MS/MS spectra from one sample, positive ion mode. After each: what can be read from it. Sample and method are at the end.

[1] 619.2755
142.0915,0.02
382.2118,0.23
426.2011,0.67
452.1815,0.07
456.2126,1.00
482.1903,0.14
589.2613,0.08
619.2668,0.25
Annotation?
Ion formula probably C33H39N4O8+. This scan alone may not settle the call. Estimated probability 0.74. Observed at 327 s.
Peaks:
456.2126 = C24H30N3O6+ (loss of C9H9NO2)
452.1815 = C24H26N3O6+ (loss of C9H13NO2)
426.2011 = C20H30N2O8+•
382.2118 = C22H28N3O3+

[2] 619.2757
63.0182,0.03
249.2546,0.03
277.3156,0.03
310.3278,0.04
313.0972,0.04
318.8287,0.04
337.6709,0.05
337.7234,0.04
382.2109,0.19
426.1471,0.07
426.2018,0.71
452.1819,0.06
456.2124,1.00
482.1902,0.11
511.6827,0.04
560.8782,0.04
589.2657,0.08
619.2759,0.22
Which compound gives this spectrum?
Ion formula probably C33H39N4O8+. This scan alone may not settle the call. Estimated probability 0.74. Observed at 328 s.
Peaks:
619.2759 = C33H39N4O8+ (precursor)
589.2657 = C32H37N4O7+ (loss of CH2O)
456.2124 = C24H30N3O6+ (loss of C9H9NO2)
452.1819 = C24H26N3O6+ (loss of C9H13NO2)
426.2018 = C23H28N3O5+ (loss of C10H11NO3)
382.2109 = C19H30N2O6+•

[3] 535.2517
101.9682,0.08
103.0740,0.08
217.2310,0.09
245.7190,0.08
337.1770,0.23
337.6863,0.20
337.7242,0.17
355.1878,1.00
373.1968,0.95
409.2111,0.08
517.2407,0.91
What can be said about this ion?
Ion formula probably C26H40NaO10+. This ion alone may not settle the call. Estimated probability 0.73. Observed at 332 s.
Peaks:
517.2407 = C26H38NaO9+ (loss of H2O)
355.1878 = C20H28NaO4+ (loss of C6H12O6)
337.1770 = C20H26NaO3+ (loss of C6H14O7)

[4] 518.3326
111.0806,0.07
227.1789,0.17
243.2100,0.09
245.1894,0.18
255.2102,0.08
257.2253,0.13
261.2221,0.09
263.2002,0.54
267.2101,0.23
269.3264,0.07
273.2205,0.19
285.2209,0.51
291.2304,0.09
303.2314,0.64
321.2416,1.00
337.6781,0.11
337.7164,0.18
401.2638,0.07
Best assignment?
Ion formula probably C26H48NO9+. This scan alone may not settle the call. Estimated probability 0.71. Observed at 334 s.
Peaks:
321.2416 = C20H33O3+ (loss of C6H15NO6)
267.2101 = C20H27+
263.2002 = C17H27O2+
261.2221 = C18H29O+
255.2102 = C19H27+
245.1894 = C17H25O+
243.2100 = C18H27+
227.1789 = C17H23+
111.0806 = C7H11O+

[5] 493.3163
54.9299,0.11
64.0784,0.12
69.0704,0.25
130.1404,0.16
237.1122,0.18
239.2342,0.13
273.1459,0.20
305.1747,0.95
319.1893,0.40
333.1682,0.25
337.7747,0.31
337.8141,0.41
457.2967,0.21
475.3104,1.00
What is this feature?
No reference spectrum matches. No confident formula. Mass differences fit 2 H2O to 457.2967. Low-mass fragments fit 69.0704 C5H9+. Observed at 347 s.

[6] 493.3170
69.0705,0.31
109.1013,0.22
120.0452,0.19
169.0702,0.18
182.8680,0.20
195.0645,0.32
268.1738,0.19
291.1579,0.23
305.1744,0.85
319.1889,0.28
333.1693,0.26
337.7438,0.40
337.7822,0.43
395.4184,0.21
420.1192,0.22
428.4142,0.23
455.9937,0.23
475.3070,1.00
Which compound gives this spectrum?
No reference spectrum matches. No confident formula. Mass differences fit H2O to 475.3070. Low-mass fragments fit 109.1013 C8H13+, 69.0705 C5H9+. Observed at 348 s.

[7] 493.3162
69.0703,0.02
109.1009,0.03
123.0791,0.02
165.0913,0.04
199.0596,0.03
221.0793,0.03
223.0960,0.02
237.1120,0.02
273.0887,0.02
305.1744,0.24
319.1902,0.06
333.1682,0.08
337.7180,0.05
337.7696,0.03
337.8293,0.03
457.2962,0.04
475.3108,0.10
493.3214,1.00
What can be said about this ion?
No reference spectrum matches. No confident formula. Mass differences fit 2 H2O to 457.2962. Low-mass fragments fit 165.0913 C10H13O2+, 109.1009 C8H13+, 69.0703 C5H9+. Observed at 354 s.

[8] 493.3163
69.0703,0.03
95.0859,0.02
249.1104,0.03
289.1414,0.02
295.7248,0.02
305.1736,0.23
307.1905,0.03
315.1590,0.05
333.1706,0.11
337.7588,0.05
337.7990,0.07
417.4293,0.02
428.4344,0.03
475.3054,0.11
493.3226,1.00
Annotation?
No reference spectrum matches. No confident formula. Low-mass fragments fit 95.0859 C7H11+, 69.0703 C5H9+. Observed at 355 s.

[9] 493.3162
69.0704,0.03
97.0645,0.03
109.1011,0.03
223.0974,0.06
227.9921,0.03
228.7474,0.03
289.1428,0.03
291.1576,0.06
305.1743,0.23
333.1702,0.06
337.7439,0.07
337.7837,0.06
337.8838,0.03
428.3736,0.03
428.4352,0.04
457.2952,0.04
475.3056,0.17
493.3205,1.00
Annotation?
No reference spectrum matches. Ranked ion formulas (unconfirmed): C28H45O7+ (score 0.82, explains 57%). Under C28H45O7+: assigned ions: 475.3056 C28H43O6+, 457.2952 C28H41O5+, 333.1702 C19H25O5+, 305.1743 C18H25O4+, 289.1428 C17H21O4+, 223.0974 C12H15O4+, 109.1011 C8H13+, 97.0645 C6H9O+, 69.0704 C5H9+. Mass differences fit H2O to 475.3056, 2 H2O to 457.2952. Observed at 358 s.

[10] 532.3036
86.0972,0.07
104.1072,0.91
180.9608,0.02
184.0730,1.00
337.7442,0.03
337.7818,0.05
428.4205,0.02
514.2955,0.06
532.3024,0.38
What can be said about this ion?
Probably PC 18:3, C26H46NO8P, as [M+H]+. Estimated probability 0.74. Observed at 375 s.
Peaks:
532.3024 = C26H47NO8P+ (precursor)
184.0730 = C5H15NO4P+
104.1072 = C5H14NO+
86.0972 = C5H12N+

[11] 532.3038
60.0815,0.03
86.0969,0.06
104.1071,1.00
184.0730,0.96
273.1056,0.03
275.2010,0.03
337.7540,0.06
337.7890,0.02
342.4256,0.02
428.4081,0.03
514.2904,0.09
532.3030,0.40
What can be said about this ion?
Probably PC 18:3, C26H46NO8P, as [M+H]+. Estimated probability 0.74. Observed at 376 s.
Peaks:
532.3030 = C26H47NO8P+ (precursor)
184.0730 = C5H15NO4P+
104.1071 = C5H14NO+
86.0969 = C5H12N+

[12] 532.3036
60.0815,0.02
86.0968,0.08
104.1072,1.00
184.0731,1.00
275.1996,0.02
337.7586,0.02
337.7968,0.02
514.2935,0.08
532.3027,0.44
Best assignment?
Probably PC 18:3, C26H46NO8P, as [M+H]+. Estimated probability 0.74. Observed at 377 s.
Peaks:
532.3027 = C26H47NO8P+ (precursor)
514.2935 = C26H45NO7P+ (loss of H2O)
184.0731 = C5H15NO4P+
104.1072 = C5H14NO+
86.0968 = C5H12N+

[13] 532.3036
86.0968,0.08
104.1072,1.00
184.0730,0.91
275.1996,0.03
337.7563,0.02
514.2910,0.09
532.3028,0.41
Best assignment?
Probably PC 18:3, C26H46NO8P, as [M+H]+. Estimated probability 0.74. Observed at 378 s.
Peaks:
532.3028 = C26H47NO8P+ (precursor)
184.0730 = C5H15NO4P+
104.1072 = C5H14NO+
86.0968 = C5H12N+

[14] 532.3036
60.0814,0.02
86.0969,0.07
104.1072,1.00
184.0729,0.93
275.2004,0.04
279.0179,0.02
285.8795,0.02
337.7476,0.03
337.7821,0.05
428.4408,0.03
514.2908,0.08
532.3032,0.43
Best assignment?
Probably PC 18:3, C26H46NO8P, as [M+H]+. Estimated probability 0.74. Observed at 378 s.
Peaks:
532.3032 = C26H47NO8P+ (precursor)
184.0729 = C5H15NO4P+
104.1072 = C5H14NO+
86.0969 = C5H12N+

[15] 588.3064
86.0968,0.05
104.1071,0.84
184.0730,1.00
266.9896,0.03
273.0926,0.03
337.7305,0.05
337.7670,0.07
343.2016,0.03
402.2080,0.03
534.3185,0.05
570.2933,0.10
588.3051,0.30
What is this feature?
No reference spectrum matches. No confident formula. Low-mass fragments fit 104.1071 C5H14NO+, 86.0968 C5H12N+. Observed at 382 s.

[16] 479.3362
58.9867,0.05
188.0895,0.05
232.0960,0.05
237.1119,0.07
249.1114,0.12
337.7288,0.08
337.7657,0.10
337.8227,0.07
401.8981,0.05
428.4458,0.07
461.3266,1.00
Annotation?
Ion formula probably C28H47O6+. This scan alone may not settle the call. Estimated probability 0.90. Observed at 382 s.
Peaks:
461.3266 = C28H45O5+ (loss of H2O)
249.1114 = C14H17O4+
237.1119 = C13H17O4+

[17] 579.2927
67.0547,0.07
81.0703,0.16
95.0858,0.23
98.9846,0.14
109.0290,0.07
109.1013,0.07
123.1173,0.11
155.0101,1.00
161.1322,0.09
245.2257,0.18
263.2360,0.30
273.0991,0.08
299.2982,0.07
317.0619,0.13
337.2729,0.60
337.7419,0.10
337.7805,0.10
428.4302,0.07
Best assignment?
Ion formula probably C27H48O11P+. Likely class: Glycerophospholipids. Estimated probability 0.81. Observed at 389 s.
Peaks:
245.2257 = C18H29+
161.1322 = C12H17+
155.0101 = C3H8O5P+
123.1173 = C9H15+
109.1013 = C8H13+
109.0290 = C6H5O2+
98.9846 = H4O4P+
95.0858 = C7H11+
81.0703 = C6H9+
67.0547 = C5H7+

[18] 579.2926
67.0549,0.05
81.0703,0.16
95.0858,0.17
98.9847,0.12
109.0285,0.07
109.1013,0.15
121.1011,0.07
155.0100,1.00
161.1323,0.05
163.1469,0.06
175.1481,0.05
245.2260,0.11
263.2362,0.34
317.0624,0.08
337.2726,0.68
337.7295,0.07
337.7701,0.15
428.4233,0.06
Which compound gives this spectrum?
Ion formula probably C27H48O11P+. Likely class: Glycerophospholipids. Estimated probability 0.81. Observed at 390 s.
Peaks:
317.0624 = C9H18O10P+
263.2362 = C18H31O+
245.2260 = C18H29+
175.1481 = C13H19+
161.1323 = C12H17+
155.0100 = C3H8O5P+
121.1011 = C9H13+
109.1013 = C8H13+
109.0285 = C6H5O2+
98.9847 = H4O4P+
95.0858 = C7H11+
81.0703 = C6H9+
67.0549 = C5H7+

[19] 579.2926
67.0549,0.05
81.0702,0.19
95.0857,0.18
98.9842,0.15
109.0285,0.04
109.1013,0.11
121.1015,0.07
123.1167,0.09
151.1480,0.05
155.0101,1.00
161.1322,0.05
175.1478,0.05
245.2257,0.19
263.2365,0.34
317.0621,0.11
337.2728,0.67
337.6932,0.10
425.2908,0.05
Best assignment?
Ion formula probably C27H48O11P+. Likely class: Glycerophospholipids. Estimated probability 0.81. Observed at 391 s.
Peaks:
425.2908 = C24H41O6+ (loss of C3H7O5P)
263.2365 = C18H31O+
245.2257 = C18H29+
175.1478 = C13H19+
161.1322 = C12H17+
155.0101 = C3H8O5P+
151.1480 = C11H19+
123.1167 = C9H15+
121.1015 = C9H13+
109.1013 = C8H13+
109.0285 = C6H5O2+
98.9842 = H4O4P+
95.0857 = C7H11+
81.0702 = C6H9+
67.0549 = C5H7+

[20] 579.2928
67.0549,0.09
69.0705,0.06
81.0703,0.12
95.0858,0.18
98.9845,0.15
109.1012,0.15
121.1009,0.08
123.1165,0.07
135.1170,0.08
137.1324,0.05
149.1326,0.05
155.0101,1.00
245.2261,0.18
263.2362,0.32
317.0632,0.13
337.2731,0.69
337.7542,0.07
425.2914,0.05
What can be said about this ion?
Ion formula probably C27H48O11P+. Estimated probability 0.81. Observed at 391 s.
Peaks:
425.2914 = C24H41O6+ (loss of C3H7O5P)
337.2731 = C21H37O3+
317.0632 = C9H18O10P+
263.2362 = C18H31O+
245.2261 = C18H29+
155.0101 = C3H8O5P+
149.1326 = C11H17+
137.1324 = C10H17+
135.1170 = C10H15+
123.1165 = C9H15+
121.1009 = C9H13+
109.1012 = C8H13+
98.9845 = H4O4P+
95.0858 = C7H11+
81.0703 = C6H9+
69.0705 = C5H9+
67.0549 = C5H7+

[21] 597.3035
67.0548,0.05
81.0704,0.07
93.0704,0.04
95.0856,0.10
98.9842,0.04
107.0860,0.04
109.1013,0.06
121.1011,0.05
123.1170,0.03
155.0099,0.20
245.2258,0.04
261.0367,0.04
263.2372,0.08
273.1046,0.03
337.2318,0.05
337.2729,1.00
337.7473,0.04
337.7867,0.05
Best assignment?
A weak lead: LPI 18:2, C27H49O12P, [M+H]+. Estimated probability 0.53. Observed at 392 s.
Peaks:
337.2729 = C21H37O3+
263.2372 = C18H31O+
155.0099 = C3H8O5P+
121.1011 = C9H13+
109.1013 = C8H13+
107.0860 = C8H11+
95.0856 = C7H11+
93.0704 = C7H9+
81.0704 = C6H9+
67.0548 = C5H7+

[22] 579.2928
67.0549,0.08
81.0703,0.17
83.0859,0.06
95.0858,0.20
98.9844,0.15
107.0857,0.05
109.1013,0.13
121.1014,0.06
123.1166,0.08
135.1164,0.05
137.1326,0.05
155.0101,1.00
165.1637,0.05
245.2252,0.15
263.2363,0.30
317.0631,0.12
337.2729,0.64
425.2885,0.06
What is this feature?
Ion formula probably C27H48O11P+. Estimated probability 0.81. Observed at 392 s.
Peaks:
337.2729 = C21H37O3+
317.0631 = C9H18O10P+
263.2363 = C18H31O+
165.1637 = C12H21+
155.0101 = C3H8O5P+
137.1326 = C10H17+
135.1164 = C10H15+
123.1166 = C9H15+
121.1014 = C9H13+
109.1013 = C8H13+
107.0857 = C8H11+
98.9844 = H4O4P+
95.0858 = C7H11+
83.0859 = C6H11+
81.0703 = C6H9+
67.0549 = C5H7+

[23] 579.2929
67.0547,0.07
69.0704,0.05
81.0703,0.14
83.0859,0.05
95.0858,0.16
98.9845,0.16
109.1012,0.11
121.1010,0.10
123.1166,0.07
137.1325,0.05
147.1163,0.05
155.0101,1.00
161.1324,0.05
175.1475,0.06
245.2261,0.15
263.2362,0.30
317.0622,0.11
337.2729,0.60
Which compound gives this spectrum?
Ion formula probably C27H48O11P+. Likely class: Glycerophospholipids. Estimated probability 0.81. Observed at 393 s.
Peaks:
337.2729 = C21H37O3+
263.2362 = C18H31O+
245.2261 = C18H29+
175.1475 = C13H19+
161.1324 = C12H17+
155.0101 = C3H8O5P+
147.1163 = C11H15+
137.1325 = C10H17+
123.1166 = C9H15+
121.1010 = C9H13+
109.1012 = C8H13+
98.9845 = H4O4P+
95.0858 = C7H11+
83.0859 = C6H11+
81.0703 = C6H9+
69.0704 = C5H9+
67.0547 = C5H7+

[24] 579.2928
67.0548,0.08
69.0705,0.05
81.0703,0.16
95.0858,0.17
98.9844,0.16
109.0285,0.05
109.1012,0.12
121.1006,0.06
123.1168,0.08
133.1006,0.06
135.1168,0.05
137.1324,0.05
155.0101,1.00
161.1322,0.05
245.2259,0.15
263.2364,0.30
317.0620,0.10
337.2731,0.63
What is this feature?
Ion formula probably C27H48O11P+. Likely class: Glycerophospholipids. Estimated probability 0.81. Observed at 393 s.
Peaks:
337.2731 = C21H37O3+
263.2364 = C18H31O+
245.2259 = C18H29+
161.1322 = C12H17+
155.0101 = C3H8O5P+
137.1324 = C10H17+
135.1168 = C10H15+
133.1006 = C10H13+
123.1168 = C9H15+
121.1006 = C9H13+
109.1012 = C8H13+
109.0285 = C6H5O2+
98.9844 = H4O4P+
95.0858 = C7H11+
81.0703 = C6H9+
69.0705 = C5H9+
67.0548 = C5H7+

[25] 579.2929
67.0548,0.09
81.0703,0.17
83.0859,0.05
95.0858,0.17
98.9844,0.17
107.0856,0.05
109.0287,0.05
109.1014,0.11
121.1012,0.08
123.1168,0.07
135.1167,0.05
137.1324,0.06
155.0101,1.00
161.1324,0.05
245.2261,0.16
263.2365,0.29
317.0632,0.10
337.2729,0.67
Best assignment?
Ion formula probably C27H48O11P+. Estimated probability 0.81. Observed at 394 s.
Peaks:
337.2729 = C21H37O3+
317.0632 = C9H18O10P+
263.2365 = C18H31O+
245.2261 = C18H29+
161.1324 = C12H17+
155.0101 = C3H8O5P+
137.1324 = C10H17+
135.1167 = C10H15+
123.1168 = C9H15+
121.1012 = C9H13+
109.1014 = C8H13+
109.0287 = C6H5O2+
107.0856 = C8H11+
98.9844 = H4O4P+
95.0858 = C7H11+
83.0859 = C6H11+
81.0703 = C6H9+
67.0548 = C5H7+

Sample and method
Organism: Podocarpus macrophyllus
MS platform: Orbitrap Fusion
Sample: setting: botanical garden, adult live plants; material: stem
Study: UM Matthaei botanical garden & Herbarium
Tags: Plant peptides
